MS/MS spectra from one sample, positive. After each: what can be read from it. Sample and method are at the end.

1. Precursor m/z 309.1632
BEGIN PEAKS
55.936|3
81.035|3
97.065|3
105.037|5 <C4H9OS+>
136.112|4
147.044|3
203.154|6 <C13H19N2+>
212.971|6
226.951|5
230.982|7
245.049|3
245.165|100 <C15H21N2O+ (CH4OS lost)>
246.168|10
286.086|12
290.139|14
291.140|6
305.045|3
309.161|5 <C16H25N2O2S+ (precursor)>
END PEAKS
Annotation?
Tentative composition C16H25N2O2S+. RT = 2.2 min

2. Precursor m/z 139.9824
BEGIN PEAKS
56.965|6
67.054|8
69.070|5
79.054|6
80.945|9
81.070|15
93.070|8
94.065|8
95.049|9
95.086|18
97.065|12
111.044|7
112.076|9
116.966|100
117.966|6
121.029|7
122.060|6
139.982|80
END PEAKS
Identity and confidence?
No annotation. RT = 2.5 min

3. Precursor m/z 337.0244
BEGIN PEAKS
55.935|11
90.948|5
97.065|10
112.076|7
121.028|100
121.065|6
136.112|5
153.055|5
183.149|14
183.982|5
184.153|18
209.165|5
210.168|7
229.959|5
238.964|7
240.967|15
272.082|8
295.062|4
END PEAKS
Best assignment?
By mass alone: 121.065 C8H9O+, 112.076 C6H10NO+, 97.065 C6H9O+. RT = 2.3 min

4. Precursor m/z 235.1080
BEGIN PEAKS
60.045|1
72.044|12 <C3H6NO+>
94.065|1
106.065|2
114.055|83 <C5H8NO2+>
115.059|2
130.065|22 <C9H8N+>
136.076|2
146.060|1
148.076|100 <C9H10NO+ (C3H5NO2 lost)>
149.079|5
158.060|16 <C10H8NO+ (C2H7NO2 lost)>
175.074|1
176.071|7 <C10H10NO2+ (C2H5NO lost)>
191.070|1
207.113|8 <C11H15N2O2+ (CO lost)>
217.100|9
218.082|1
END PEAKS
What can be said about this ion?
Tentatively N-[3-(2-formamidophenyl)-3-oxopropyl]acetamide, CC(=O)NCCC(=O)c1ccccc1NC=O (C12H14N2O3, [M+H]+). Likely class: Organooxygen compounds. RT = 2.7 min.
Candidates for C12H14N2O3 [M+H]+, with the chance of each: N-[3-(2-formamidophenyl)-3-oxopropyl]acetamide, CC(=O)NCCC(=O)c1ccccc1NC=O (0.64); something else (0.36)

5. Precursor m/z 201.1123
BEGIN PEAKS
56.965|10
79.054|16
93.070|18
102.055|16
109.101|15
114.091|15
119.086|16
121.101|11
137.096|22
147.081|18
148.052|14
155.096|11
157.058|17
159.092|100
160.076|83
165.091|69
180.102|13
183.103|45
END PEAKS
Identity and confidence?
Ion formula C10H17O4+; adduct and structure open. RT = 2.5 min

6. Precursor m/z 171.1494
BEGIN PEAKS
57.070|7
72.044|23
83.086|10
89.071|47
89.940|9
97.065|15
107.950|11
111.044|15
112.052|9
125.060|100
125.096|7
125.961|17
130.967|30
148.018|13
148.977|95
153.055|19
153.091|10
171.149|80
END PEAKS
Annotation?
Ion formula C9H19N2O+; adduct and structure open. This scan alone may not settle the call. Much of the strong signal is not assigned to this ion. RT = 2.4 min

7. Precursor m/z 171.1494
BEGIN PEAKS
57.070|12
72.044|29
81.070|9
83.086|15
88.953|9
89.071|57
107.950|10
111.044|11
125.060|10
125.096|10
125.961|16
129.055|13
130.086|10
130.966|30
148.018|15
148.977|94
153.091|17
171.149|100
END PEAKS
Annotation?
Tentative composition C9H19N2O+. RT = 2.2 min

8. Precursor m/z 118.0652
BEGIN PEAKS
53.039|5 <C4H5+ (C4H3N lost)>
55.055|4
57.070|2
58.065|3
59.073|3
65.039|2
69.034|3
72.044|5
72.081|43
87.044|2
91.054|63 <C7H7+ (HCN lost)>
95.049|10
100.039|2
100.076|3
100.112|2
105.045|2
115.054|2
118.065|100 <C8H8N+ (precursor)>
END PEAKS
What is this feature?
Tentative composition C8H8N+. Likely class: Benzene and substituted derivatives. RT = 2.4 min

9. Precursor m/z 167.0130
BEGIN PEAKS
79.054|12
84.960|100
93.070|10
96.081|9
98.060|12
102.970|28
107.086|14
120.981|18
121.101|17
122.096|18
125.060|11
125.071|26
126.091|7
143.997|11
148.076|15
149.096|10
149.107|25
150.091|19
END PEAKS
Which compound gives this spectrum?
Reads as inorganic or metal-containing ion. This scan alone may not settle the call. RT = 2.5 min

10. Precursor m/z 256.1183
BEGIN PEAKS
85.065|25 <C5H9O+>
102.091|27 <C5H12NO+>
123.117|35 <C9H15+>
143.094|37
151.073|40
154.086|28 <C8H12NO2+>
163.073|45
164.107|100 <C10H14NO+ (C2H4O4 lost)>
165.089|30
182.118|39 <C10H16NO2+ (C2H2O3 lost)>
192.102|36 <C11H14NO2+ (CH2O2 + H2O lost)>
193.139|27
195.099|26
202.108|26 <C9H16NO4+ (C3H2O lost)>
210.113|59 <C11H16NO3+ (CH2O2 lost)>
228.123|48 <C11H18NO4+ (CO lost)>
238.108|37 <C12H16NO4+ (H2O lost)>
256.119|43 <C12H18NO5+ (precursor)>
END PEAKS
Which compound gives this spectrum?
Ion C12H18NO5+, likely [M+H]+ of C12H17NO5; structure open. RT = 2.5 min

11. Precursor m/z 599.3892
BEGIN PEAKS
81.070|5 <C6H9+>
84.081|36 <C5H10N+>
102.091|10 <C5H12NO+>
115.039|5 <C5H7O3+>
123.117|27 <C9H15+>
159.065|12 <C7H11O4+>
166.159|13 <C11H20N+>
184.170|76 <C11H22NO+>
202.108|13 <C9H16NO4+>
216.123|78 <C10H18NO4+>
227.139|5 <C11H19N2O3+>
245.150|5 <C11H21N2O4+>
285.181|12 <C14H25N2O4+>
298.202|52 <C16H28NO4+>
302.197|7 <C15H28NO5+>
385.270|11 <C20H37N2O5+>
499.302|14 <C25H43N2O8+>
599.391|100 <C31H55N2O9+ (precursor)>
END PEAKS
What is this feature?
Tentative composition C31H55N2O9+. RT = 2.7 min

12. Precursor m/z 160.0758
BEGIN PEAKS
62.060|25
71.086|7
95.086|2
99.081|6
105.070|5 <C8H9+ (C2HNO lost)>
113.964|2
114.091|2
118.065|5 <C8H8N+ (C2H2O lost)>
122.031|1
130.065|6 <C9H8N+ (CH2O lost)>
132.045|10 <C8H6NO+ (C2H4 lost)>
132.081|19 <C9H10N+ (CO lost)>
133.065|7 <C9H9O+ (HCN lost)>
142.065|3 <C10H8N+ (H2O lost)>
142.123|1
143.107|4
151.075|2
160.076|100 <C10H10NO+ (precursor)>
END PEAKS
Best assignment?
Ion formula C10H10NO+; adduct and structure open. RT = 2.6 min

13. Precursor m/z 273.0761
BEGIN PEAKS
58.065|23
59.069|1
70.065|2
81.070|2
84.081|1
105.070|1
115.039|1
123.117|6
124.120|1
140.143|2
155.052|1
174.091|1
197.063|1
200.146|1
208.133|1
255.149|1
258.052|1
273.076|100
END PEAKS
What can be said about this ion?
Tentative composition C15H13O5+. RT = 2.4 min

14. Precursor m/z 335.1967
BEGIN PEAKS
84.081|2
122.096|3
140.107|8 <C8H14NO+>
148.112|2
153.055|12 <C8H9O3+>
166.123|1
183.149|100 <C10H19N2O+>
184.153|5
190.123|2
209.165|54 <C12H21N2O+>
210.169|4
216.102|2
226.016|2
233.165|1
274.144|3
277.155|3
294.065|2
335.197|74 <C18H27N2O4+ (precursor)>
END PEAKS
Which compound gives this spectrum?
Ion C18H27N2O4+, likely [M+H]+ of C18H26N2O4; structure open. RT = 2.5 min

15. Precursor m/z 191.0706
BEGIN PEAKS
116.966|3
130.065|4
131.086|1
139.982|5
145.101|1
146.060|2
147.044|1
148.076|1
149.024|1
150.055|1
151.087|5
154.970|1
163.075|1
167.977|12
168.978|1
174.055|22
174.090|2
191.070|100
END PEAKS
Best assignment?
Ion formula C11H11O3+; adduct and structure open. This scan alone may not settle the call. RT = 2.8 min

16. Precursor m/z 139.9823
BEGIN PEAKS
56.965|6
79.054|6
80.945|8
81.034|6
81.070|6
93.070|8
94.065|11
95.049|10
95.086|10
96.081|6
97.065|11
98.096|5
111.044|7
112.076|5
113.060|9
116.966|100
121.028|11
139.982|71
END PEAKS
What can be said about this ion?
Not annotated. RT = 2.3 min

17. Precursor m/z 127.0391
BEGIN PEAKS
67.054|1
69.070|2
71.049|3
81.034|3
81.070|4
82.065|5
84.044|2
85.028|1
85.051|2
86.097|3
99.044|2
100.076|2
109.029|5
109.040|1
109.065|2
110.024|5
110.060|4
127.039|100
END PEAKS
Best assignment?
Precursor loses H2O to 109.029, CO to 99.044, C2H2O to 85.028, CH2O2 to 81.034. By mass alone: 109.029 C6H5O2+, 99.044 C5H7O2+, 85.028 C4H5O2+, 81.034 C5H5O+, 71.049 C4H7O+, 67.054 C5H7+. RT = 2.7 min

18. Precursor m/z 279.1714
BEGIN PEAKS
67.054|4
81.070|7 <C6H9+>
86.096|18 <C5H12N+>
95.086|6 <C7H11+>
109.101|3
114.055|8 <C5H8NO2+>
120.081|100 <C8H10N+>
121.065|3
121.084|5
132.102|5 <C6H14NO2+>
148.076|6 <C9H10NO+>
149.023|7 <C8H5O3+>
178.084|3
197.081|3
207.113|5 <C11H15N2O2+ (C4H8O lost)>
233.165|5 <C14H21N2O+ (CH2O2 lost)>
238.105|9
279.171|16 <C15H23N2O3+ (precursor)>
END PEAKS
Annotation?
[M+H]+ of C15H22N2O3; a weak lead is H-Phe-Leu-OH, CC(C)CC(NC(=O)C(N)Cc1ccccc1)C(=O)O or something close to it. Likely class: Carboxylic acids and derivatives. RT = 2.7 min

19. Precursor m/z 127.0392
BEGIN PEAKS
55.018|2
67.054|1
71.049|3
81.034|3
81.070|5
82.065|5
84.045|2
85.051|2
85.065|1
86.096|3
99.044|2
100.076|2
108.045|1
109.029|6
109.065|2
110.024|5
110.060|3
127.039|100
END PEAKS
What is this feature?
Precursor loses H2O to 109.029, CO to 99.044, CH2O2 to 81.034. By mass alone: 109.029 C6H5O2+, 99.044 C5H7O2+, 81.034 C5H5O+, 71.049 C4H7O+, 67.054 C5H7+, 55.018 C3H3O+. RT = 2.5 min

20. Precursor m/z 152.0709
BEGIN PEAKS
67.054|3
69.034|6 <C4H5O+ (C4H5NO lost)>
79.054|7 <C6H7+ (C2H3NO2 lost)>
85.028|5 <C4H5O2+ (C4H5N lost)>
93.070|3
105.070|4
107.049|5 <C7H7O+ (CH3NO lost)>
107.086|6
110.060|100 <C6H8NO+ (C2H2O lost)>
110.096|6
111.044|11 <C6H7O2+ (C2H3N lost)>
111.063|4
111.080|5
125.060|6 <C7H9O2+ (HCN lost)>
125.096|3
134.060|3
135.081|5
152.070|20 <C8H10NO2+ (precursor)>
END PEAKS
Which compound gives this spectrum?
Tentatively Acetaminophen, CC(=O)Nc1ccc(O)cc1 (C8H9NO2, [M+H]+). RT = 2.7 min.
Candidates for C8H9NO2 [M+H]+, with the chance of each: Acetaminophen, CC(=O)Nc1ccc(O)cc1 (0.50); 3-Acetamidophenol, CC(=O)Nc1cccc(O)c1 (0.13); N-(6-oxocyclohexa-1,4-dien-1-yl)acetamide, CC(=O)NC1=CCC=CC1=O (0.03); something else (0.34)

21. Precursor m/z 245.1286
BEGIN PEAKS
105.070|1
121.065|25 <C8H9O+>
122.068|1
125.071|100 <C6H9N2O+>
126.075|3
245.129|16 <C14H17N2O2+ (precursor)>
END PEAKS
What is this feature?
Ion C14H17N2O2+, likely [M+H]+ of C14H16N2O2; structure open. RT = 2.8 min.
Candidates for C14H16N2O2 [M+H]+, with the chance of each: Cn1cc(NC2CCCc3occc32)ccc1=O (0.10); something else (0.90)

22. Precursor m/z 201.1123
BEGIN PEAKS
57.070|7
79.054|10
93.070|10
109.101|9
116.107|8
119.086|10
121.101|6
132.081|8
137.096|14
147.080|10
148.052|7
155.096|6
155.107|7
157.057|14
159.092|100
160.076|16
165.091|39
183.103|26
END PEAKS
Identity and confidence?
Ion formula C10H17O4+; adduct and structure open. RT = 2.4 min

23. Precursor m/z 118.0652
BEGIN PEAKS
53.039|9 <C4H5+ (C4H3N lost)>
55.055|5
57.070|3
58.065|4
59.073|3
60.045|2
65.039|4
69.034|5
72.044|6
72.081|48
76.039|2
91.054|100 <C7H7+ (HCN lost)>
95.049|17
100.076|3
100.112|3
105.045|3
115.054|2
118.065|67 <C8H8N+ (precursor)>
END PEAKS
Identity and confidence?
Tentative composition C8H8N+. Likely class: Benzene and substituted derivatives. RT = 2.3 min

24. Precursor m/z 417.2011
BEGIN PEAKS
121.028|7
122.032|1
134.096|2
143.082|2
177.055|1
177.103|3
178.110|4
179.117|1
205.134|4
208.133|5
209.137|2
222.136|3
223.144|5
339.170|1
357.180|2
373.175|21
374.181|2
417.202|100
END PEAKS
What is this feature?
By mass alone: 143.082 C6H11N2O2+, 134.096 C9H12N+. RT = 2.3 min

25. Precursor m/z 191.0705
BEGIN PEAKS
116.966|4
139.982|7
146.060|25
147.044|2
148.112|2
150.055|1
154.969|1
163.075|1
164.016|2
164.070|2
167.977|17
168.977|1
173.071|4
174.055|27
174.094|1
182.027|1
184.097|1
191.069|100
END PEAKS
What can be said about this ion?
Ion formula C11H11O3+; adduct and structure open. This scan alone may not settle the call. RT = 2.3 min

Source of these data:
Species: Alternaria
MS platform: Q Exactive
Preparation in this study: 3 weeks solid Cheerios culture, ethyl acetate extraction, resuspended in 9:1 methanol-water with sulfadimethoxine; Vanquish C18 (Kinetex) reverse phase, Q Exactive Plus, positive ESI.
Extract: ethyl acetate
Method: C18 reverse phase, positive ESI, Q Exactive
Material: fungal culture extract
Time: 3 weeks
Data set: Chemical and Genetic Fungal Diversity
